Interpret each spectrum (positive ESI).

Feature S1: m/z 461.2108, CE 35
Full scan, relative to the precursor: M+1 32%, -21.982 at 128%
ms2 = [(96.862, 26), (191.801, 24), (208.104, 37, "C8H15N3NaO2+"), (248.099, 48, "C10H15N3NaO3+"), (265.126, 39, "C10H18N4NaO3+"), (346.147, 26, "C14H21N5NaO4+"), (353.996, 25), (416.189, 71, "C18H27N5NaO5+ loss of CH3NO"), (443.203, 34), (461.210, 999, "C19H30N6NaO6+ precursor")]
Assignment: Likely formula C19H30N6O6 ([M+Na]+, ion C19H30N6NaO6+). This ion alone may not settle the call. RT 6.0 min.

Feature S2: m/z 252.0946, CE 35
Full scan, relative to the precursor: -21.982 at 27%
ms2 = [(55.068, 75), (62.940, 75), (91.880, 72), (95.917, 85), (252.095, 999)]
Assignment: Ion formula C9H15N3NaO4+; adduct and structure open. This ion alone may not settle the call. RT 6.1 min.

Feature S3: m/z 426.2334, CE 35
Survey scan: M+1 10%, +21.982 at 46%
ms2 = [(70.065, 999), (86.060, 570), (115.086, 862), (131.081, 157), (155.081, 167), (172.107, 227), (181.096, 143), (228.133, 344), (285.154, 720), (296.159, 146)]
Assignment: Unassigned. RT 6.1 min.

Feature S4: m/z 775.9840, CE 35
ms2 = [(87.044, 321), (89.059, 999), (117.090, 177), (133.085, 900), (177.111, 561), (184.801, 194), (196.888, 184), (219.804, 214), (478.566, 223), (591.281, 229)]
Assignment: No confident match or formula. The spectrum may be mixed. RT 6.1 min.

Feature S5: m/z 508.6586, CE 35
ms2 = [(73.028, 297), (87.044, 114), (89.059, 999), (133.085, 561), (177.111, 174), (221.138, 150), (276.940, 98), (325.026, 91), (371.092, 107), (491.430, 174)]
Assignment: Unknown. The spectrum may be mixed. RT 6.1 min.

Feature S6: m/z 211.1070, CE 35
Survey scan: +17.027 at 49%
ms2 = [(70.065, 899, "C4H8N+"), (71.035, 195), (98.059, 999, "C5H8NO+"), (106.055, 174), (112.075, 197, "C6H10NO+ loss of C4H5NO2"), (126.055, 196, "C6H8NO2+ loss of C4H7NO"), (136.111, 206, "C9H14N+ loss of CHNO3"), (188.788, 217), (199.946, 204)]
Assignment: Ion formula probably C10H15N2O3+. RT 6.2 min.
Candidates, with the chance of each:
  Cyclic-Pro-hyp, O=C1C2CC(O)CN2C(=O)C2CCCN12 as [M+H]+ (0.12)
  1-[2-(furan-2-yl)-2-oxoethyl]pyrrolidin-2-one, O=C(CN1CCCC1=O)c1ccco1 as [M+NH4]+ (0.04)
  none of these (0.84)

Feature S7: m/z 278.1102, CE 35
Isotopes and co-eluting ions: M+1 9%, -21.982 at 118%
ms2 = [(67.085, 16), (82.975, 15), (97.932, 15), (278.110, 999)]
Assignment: Ion formula C11H17N3NaO4+; adduct and structure open. This ion alone may not settle the call. RT 6.1 min.

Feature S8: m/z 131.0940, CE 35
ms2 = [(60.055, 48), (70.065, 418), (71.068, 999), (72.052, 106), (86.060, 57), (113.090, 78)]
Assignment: Not annotated. The spectrum may be mixed. RT 6.2 min.

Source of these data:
Source: Homo sapiens
Acquired on: Obitrap ID-X Tribrid
This injection: decomposition stage: Fresh; material: tibial bone; clinical group: deceased body donor; time: 2-10 days (fresh, pre-placement); method: HILIC, positive ESI, metabolomics
Dataset: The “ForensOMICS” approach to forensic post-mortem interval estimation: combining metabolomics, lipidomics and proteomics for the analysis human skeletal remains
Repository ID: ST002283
